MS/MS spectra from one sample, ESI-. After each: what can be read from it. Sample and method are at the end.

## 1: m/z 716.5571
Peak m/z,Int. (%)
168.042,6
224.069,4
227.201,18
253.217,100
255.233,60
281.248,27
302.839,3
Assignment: Ranked ion formulas (unconfirmed): C42H74N3O6- (score 0.17, explains 92%). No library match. The spectrum may be mixed. Elutes at 659 s. Energy setting: 30.

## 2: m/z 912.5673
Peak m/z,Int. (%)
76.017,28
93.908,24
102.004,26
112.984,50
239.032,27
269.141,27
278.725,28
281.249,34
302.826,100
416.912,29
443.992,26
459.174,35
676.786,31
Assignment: Best ion formula, uncertain: C49H84O13P-. The selected precursor is its M+1 isotope peak. Elutes at 660 s. Energy setting: 30.

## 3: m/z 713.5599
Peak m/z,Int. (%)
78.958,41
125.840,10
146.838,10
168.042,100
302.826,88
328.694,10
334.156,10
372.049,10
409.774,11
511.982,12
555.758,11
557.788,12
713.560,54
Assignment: Probably SM 35:2;O2, C40H79N2O6P, as [M-H]-. Elutes at 661 s. Energy setting: 30.

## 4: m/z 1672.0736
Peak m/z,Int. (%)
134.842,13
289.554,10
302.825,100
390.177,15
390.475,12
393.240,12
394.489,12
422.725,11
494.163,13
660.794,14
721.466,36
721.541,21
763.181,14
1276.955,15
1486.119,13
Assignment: Best ion formula, uncertain: C86H161O26P2-. Another ion of the same compound would help confirm this. Some main peaks are unassigned, so the spectrum may be mixed. Elutes at 662 s. Energy setting: 30.

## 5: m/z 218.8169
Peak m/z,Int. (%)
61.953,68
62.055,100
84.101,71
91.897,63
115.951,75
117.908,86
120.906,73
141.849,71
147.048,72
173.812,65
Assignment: Likely inorganic or metal-containing ion. (p = 0.65). Elutes at 663 s. Energy setting: 30.

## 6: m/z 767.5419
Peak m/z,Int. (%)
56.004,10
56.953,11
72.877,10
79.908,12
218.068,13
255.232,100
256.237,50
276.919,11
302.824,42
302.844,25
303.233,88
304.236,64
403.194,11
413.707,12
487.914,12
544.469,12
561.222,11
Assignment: The ion is C43H77NO8P-. The selected precursor is its M+1 isotope peak. Elutes at 663 s. Energy setting: 30.

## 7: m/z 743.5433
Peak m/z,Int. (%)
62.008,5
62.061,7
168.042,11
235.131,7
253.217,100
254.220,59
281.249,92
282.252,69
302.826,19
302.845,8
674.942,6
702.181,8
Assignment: Ion C41H77NO8P-, likely [M-H]- of C41H78NO8P; structure open. The selected precursor is its M+1 isotope peak. (p = 0.74). Elutes at 665 s. Energy setting: 30.

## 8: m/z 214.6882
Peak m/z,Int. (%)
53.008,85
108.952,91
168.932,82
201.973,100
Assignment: Likely inorganic or metal-containing ion. (p = 0.65) The spectrum may be mixed. Elutes at 666 s. Energy setting: 30.

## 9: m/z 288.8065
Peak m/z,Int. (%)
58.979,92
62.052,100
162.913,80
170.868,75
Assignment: Likely inorganic or metal-containing ion. (p = 0.65). Elutes at 667 s. Energy setting: 30.

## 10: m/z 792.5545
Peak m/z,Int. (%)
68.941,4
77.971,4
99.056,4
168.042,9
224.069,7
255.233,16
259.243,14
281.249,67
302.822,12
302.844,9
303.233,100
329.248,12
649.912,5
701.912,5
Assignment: Ion C45H79NO8P-, likely [M-H]- of C45H80NO8P; structure open. Likely class: Glycerophospholipids. (p = 0.96). Elutes at 672 s. Energy setting: 30.
Assigned peaks: m/z 168.042 C4H11NO4P-; m/z 224.069 C7H15NO5P-; m/z 255.233 C16H31O2-; m/z 259.243 C19H31-; m/z 281.249 C18H33O2-; m/z 303.233 C20H31O2-; m/z 329.248 C22H33O2-
Chance of each structure for C45H80NO8P [M-H]-: PE-NMe2(18:1(9Z)/20:4(5Z,8Z,11Z,14Z)), CCCCCC=CCC=CCC=CCC=CCCCC(=O)OC(COC(=O)CCCCCCCC=CCCCCCCCC)COP(=O)(O)OCCN(C)C (24%); PE-NMe2(20:4(5Z,8Z,11Z,14Z)/18:1(9Z)), CCCCCC=CCC=CCC=CCC=CCCCC(=O)OCC(COP(=O)(O)OCCN(C)C)OC(=O)CCCCCCCC=CCCCCCCCC (14%); not listed (62%)

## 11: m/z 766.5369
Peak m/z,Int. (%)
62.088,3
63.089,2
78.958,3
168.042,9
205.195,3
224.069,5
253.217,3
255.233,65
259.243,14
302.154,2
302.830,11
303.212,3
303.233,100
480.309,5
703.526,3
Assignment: [M-H]- of C43H78NO8P; a weak lead is CCC=CCC=CCC=CCC=CCCCCCCC(=O)OCC(COP(=O)(O)OCCN(C)C)OC(=O)CCCCCCCCCCCCCCC or something close to it. Likely class: Glycerophospholipids. (p = 0.53). Elutes at 673 s. Energy setting: 30.
Assigned peaks: m/z 168.042 C4H11NO4P-; m/z 224.069 C7H15NO5P-; m/z 255.233 C16H31O2-; m/z 259.243 C19H31-; m/z 303.233 C20H31O2-; m/z 480.309 C23H47NO7P-
Chance of each structure for C43H78NO8P [M-H]-: CCCCCC=CCC=CCC=CCC=CCCCC(=O)OC(COC(=O)CCCCCCCCCCCCCCC)COP(=O)(O)OCCN(C)C (17%); CCC=CCC=CCC=CCC=CCCCCCCC(=O)OCC(COP(=O)(O)OCCN(C)C)OC(=O)CCCCCCCCCCCCCCC (6%); not listed (77%)

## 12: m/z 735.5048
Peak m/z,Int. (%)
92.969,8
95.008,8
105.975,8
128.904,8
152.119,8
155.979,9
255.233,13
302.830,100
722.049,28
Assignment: Best ion formula, uncertain: C42H71O10-. Some main peaks are unassigned, so the spectrum may be mixed. Elutes at 677 s. Energy setting: 30.

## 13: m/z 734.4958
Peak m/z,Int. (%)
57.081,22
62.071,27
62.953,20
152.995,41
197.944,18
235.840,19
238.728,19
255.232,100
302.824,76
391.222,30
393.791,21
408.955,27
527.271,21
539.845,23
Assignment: Best ion formula, uncertain: C38H73NO10P-. Some main peaks are unassigned, so the spectrum may be mixed. Elutes at 677 s. Energy setting: 30.

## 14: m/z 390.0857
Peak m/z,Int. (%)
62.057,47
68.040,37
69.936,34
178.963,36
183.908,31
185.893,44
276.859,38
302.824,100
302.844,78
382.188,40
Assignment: Likely inorganic or metal-containing ion. (p = 0.65). Elutes at 679 s. Energy setting: 30.

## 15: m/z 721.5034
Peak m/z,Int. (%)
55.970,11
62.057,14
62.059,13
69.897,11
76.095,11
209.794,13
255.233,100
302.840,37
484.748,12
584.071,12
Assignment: Best ion formula, uncertain: C38H74O10P-. Elutes at 680 s. Energy setting: 30.

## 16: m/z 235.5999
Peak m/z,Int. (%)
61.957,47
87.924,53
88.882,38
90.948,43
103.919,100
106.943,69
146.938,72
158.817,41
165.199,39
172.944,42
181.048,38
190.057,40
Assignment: Likely inorganic or metal-containing ion. (p = 0.65). Elutes at 681 s. Energy setting: 30.

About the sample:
Mass spectrometer: Thermo Q Exactive HF-X Orbitrap
Run type: pooled QC
Method: data-dependent MS2, negative mode
Sample: material: Hep3B Cells; chromatography: Reversed phase; Thermo Accucore C30 (150 x 2.1mm,2.6um)
Title: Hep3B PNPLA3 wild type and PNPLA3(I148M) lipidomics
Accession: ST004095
